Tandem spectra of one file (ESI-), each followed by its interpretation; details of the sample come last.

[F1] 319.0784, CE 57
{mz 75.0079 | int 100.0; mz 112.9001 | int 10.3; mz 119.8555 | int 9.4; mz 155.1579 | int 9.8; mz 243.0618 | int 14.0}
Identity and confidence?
Best ion formula, uncertain: C11H15N2O9-. This scan alone may not settle the call. Retention 108 s.
Peaks: 75.0079 C2H3O3- | 243.0618 C9H11N2O6- (C2H4O3 lost)

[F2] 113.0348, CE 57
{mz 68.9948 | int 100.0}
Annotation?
Composition C4H5N2O2-; not identified further. Possibly formed in the source. Some main peaks are unassigned, so the spectrum may be mixed. The spectrum may be mixed. Retention 108 s.

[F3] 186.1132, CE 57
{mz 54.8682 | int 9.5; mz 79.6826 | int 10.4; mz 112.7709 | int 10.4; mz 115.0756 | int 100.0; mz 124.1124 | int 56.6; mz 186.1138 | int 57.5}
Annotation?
Likely formula C9H17NO3 ([M-H]-, ion C9H16NO3-). Likely class: Carboxylic acids and derivatives. Retention 108 s.
Peaks: 115.0756 C6H11O2- (C3H5NO lost) | 124.1124 C8H14N- (CH2O3 lost) | 186.1138 C9H16NO3- (precursor)
Ranked candidates for C9H17NO3 [M-H]-: 4-methyl-2-(2-oxopropylamino)pentanoic acid, CC(=O)CNC(CC(C)C)C(=O)O: 0.50 | 3-methyl-2-(2-oxopropylamino)pentanoic acid, CCC(C)C(NCC(C)=O)C(=O)O: 0.05 | none of these: 0.45

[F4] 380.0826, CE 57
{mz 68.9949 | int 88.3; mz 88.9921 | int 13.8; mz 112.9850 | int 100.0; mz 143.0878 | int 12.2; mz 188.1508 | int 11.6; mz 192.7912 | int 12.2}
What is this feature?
[M+CF3COO]- of C10H13N5O4, probably Adenosine, Nc1ncnc2c1ncn2C1OC(CO)C(O)C1O. Another ion of the same compound would help confirm this. Retention 107 s.
Peaks: 68.9949 CF3- | 112.9850 C2F3O2- | 143.0878 C8H12FO-

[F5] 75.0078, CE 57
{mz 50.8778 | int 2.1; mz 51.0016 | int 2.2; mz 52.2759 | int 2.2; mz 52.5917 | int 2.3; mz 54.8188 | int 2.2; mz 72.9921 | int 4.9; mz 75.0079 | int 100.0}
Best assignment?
Composition C2H3O3-; not identified further. This scan alone may not settle the call. Retention 108 s.

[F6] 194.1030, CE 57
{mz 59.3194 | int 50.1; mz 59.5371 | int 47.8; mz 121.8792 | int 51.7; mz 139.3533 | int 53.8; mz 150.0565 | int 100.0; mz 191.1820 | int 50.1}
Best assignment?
Best ion formula, uncertain: C7H16NO5-. Some main peaks are unassigned, so the spectrum may be mixed. Retention 107 s.

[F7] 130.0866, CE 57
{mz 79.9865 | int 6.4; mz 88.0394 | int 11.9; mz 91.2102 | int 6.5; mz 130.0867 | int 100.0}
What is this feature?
Best ion formula, uncertain: C6H12NO2-. This scan alone may not settle the call. Retention 107 s.

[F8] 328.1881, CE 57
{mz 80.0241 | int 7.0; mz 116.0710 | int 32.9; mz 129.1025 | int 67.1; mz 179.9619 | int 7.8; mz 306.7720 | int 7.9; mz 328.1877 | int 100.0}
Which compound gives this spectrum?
Composition C15H26N3O5-; not identified further. This scan alone may not settle the call. Retention 108 s.
Peaks: 80.0241 C3H2N3- | 116.0710 C5H10NO2- | 129.1025 C6H13N2O- | 328.1877 C15H26N3O5- (precursor)

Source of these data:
Instrument: Thermo Q Exactive HF hybrid Orbitrap
Study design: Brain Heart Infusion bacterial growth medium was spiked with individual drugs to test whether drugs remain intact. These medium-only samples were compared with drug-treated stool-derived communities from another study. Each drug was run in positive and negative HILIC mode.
Medium: Brain Heart Infusion
Dose: 20 µM
Run type: medium control
Treatment: Clonidinehydrochloride
Material: bacterial growth medium
Dataset: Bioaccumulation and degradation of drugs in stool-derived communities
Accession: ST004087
